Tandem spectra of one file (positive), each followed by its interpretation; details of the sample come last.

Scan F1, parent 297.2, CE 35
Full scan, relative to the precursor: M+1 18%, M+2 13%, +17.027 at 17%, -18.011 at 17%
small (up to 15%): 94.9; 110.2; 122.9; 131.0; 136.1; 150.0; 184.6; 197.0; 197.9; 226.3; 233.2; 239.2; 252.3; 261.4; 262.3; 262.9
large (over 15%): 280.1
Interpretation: Tentative composition C18H33O3+. This spectrum alone may not be enough to confirm it. tR 5286 s.

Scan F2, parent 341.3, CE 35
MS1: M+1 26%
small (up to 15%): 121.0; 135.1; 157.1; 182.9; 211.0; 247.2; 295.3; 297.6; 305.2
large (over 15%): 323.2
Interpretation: Tentative composition C23H33O2+. This spectrum alone may not be enough to confirm it. tR 5290 s.

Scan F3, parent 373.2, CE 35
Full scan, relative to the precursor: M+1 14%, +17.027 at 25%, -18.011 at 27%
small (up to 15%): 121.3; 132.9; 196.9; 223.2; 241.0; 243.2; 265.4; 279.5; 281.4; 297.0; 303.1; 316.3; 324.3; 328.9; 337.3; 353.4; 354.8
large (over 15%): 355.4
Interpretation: Tentative composition C23H33O4+. This spectrum alone may not be enough to confirm it. tR 5292 s.

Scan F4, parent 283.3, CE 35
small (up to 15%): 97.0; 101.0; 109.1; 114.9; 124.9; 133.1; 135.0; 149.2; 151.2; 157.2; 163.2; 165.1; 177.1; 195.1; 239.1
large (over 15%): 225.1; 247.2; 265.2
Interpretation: Tentative composition C18H35O2+. This spectrum alone may not be enough to confirm it. tR 5293 s.

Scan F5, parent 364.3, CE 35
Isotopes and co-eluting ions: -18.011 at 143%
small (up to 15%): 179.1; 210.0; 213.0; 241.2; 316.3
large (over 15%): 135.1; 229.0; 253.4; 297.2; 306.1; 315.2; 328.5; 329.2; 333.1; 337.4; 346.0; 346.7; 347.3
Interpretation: Tentative composition C18H38NO6+. This spectrum alone may not be enough to confirm it. tR 5295 s.

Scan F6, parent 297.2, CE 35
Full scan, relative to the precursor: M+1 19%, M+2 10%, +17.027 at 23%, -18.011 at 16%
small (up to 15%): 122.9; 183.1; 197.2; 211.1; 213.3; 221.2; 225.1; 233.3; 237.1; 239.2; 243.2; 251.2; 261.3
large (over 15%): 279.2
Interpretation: Tentative composition C18H33O3+. This spectrum alone may not be enough to confirm it. tR 5304 s.

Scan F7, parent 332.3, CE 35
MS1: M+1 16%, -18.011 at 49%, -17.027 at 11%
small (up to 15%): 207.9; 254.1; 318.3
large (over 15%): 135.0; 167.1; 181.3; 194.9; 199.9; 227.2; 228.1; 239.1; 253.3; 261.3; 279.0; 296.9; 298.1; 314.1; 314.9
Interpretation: Tentative composition C18H38NO4+. This spectrum alone may not be enough to confirm it. tR 5305 s.

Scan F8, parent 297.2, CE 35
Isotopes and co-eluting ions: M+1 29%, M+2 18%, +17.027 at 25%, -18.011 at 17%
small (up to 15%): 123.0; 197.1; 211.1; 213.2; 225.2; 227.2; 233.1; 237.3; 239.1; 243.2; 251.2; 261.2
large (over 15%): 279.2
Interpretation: Tentative composition C18H33O3+. This spectrum alone may not be enough to confirm it. tR 5306 s.

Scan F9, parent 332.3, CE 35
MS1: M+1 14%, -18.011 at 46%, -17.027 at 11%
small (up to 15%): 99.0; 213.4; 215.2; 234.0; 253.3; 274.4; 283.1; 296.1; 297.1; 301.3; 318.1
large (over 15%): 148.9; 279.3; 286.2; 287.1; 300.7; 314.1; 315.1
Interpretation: Tentative composition C18H38NO4+. This spectrum alone may not be enough to confirm it. tR 5307 s.

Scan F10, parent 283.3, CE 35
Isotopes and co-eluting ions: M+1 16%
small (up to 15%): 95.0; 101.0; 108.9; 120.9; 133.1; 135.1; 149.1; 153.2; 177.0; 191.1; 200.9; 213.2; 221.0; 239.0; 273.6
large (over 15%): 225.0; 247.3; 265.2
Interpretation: Tentative composition C18H35O2+. This spectrum alone may not be enough to confirm it. tR 5317 s.

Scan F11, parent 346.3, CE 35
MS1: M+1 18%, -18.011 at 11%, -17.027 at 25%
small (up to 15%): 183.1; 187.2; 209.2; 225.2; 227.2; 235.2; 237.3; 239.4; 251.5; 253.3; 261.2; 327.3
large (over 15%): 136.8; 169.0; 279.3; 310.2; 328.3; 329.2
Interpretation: Tentative composition C18H36NO5+. This spectrum alone may not be enough to confirm it. tR 5324 s.

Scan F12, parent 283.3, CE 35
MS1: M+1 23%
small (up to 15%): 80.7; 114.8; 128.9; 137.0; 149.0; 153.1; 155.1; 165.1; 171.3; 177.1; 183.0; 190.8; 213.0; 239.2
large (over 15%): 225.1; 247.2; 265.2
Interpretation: Tentative composition C18H35O2+. This spectrum alone may not be enough to confirm it. tR 5327 s.

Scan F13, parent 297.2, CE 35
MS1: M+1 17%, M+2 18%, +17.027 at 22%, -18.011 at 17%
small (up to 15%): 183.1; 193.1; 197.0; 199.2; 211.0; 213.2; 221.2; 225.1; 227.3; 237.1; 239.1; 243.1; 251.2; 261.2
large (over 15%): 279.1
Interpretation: Tentative composition C18H33O3+. This spectrum alone may not be enough to confirm it. tR 5327 s.

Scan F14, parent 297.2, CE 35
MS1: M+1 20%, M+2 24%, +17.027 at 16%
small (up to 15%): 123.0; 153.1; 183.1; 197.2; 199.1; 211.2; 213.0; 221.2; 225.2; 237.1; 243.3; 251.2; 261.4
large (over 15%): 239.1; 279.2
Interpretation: Tentative composition C18H33O3+. This spectrum alone may not be enough to confirm it. tR 5330 s.

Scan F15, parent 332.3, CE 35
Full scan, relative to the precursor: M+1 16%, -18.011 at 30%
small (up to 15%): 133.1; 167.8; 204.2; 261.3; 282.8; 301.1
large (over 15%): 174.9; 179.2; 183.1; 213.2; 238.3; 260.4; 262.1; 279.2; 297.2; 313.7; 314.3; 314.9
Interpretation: Tentative composition C18H38NO4+. This spectrum alone may not be enough to confirm it. tR 5330 s.

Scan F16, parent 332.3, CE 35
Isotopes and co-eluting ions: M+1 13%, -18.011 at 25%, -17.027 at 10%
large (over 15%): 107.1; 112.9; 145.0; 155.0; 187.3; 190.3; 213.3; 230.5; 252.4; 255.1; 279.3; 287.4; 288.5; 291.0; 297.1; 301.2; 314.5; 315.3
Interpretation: Tentative composition C18H38NO4+. This spectrum alone may not be enough to confirm it. tR 5334 s.

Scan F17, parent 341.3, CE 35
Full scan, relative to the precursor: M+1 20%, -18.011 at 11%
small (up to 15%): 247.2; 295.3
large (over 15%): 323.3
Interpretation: Tentative composition C23H33O2+. This spectrum alone may not be enough to confirm it. tR 5336 s.

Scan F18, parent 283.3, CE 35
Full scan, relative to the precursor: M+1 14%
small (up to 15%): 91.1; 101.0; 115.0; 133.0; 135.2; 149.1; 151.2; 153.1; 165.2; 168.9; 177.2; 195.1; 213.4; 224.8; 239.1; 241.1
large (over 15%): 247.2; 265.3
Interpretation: Tentative composition C18H35O2+. This spectrum alone may not be enough to confirm it. tR 5347 s.

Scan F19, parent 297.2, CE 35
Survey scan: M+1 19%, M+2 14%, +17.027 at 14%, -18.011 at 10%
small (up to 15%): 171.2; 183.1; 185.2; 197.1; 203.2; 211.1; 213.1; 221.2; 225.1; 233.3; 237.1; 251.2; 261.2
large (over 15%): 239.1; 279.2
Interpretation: Tentative composition C18H33O3+. This spectrum alone may not be enough to confirm it. tR 5353 s.

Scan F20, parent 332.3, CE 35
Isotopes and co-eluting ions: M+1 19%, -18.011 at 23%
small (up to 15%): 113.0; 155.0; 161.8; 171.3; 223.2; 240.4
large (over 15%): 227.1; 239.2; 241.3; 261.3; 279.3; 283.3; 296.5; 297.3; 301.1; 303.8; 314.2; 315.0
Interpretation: Tentative composition C18H38NO4+. This spectrum alone may not be enough to confirm it. tR 5356 s.

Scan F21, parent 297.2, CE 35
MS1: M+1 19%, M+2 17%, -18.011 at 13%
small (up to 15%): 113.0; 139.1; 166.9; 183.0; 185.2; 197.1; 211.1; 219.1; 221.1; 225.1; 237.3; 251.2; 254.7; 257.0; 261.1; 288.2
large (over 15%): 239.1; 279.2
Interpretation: Tentative composition C18H33O3+. This spectrum alone may not be enough to confirm it. tR 5357 s.

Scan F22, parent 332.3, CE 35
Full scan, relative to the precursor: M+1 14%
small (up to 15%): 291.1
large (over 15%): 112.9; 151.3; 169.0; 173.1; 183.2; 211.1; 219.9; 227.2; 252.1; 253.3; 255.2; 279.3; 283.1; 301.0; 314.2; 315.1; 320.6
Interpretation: Tentative composition C18H38NO4+. This spectrum alone may not be enough to confirm it. tR 5358 s.

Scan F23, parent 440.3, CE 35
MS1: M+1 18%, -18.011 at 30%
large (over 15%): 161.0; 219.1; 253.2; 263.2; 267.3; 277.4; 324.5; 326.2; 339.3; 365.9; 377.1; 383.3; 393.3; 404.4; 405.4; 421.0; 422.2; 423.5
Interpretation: Tentative composition C20H42NO7S+. This spectrum alone may not be enough to confirm it. tR 5360 s.

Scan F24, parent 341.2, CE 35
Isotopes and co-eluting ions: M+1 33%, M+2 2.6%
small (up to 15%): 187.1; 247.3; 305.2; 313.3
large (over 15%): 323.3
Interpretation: Tentative composition C23H33O2+. This spectrum alone may not be enough to confirm it. tR 5364 s.

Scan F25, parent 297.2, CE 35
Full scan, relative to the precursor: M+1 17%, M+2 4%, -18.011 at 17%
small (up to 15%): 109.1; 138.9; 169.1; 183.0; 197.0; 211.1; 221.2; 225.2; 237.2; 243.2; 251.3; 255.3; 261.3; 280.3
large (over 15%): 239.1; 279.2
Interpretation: Tentative composition C18H33O3+. This spectrum alone may not be enough to confirm it. tR 5379 s.

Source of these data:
Instrument: LTQ-FT (Thermo Fisher Scientific)
This injection: a blank or control run
Dataset: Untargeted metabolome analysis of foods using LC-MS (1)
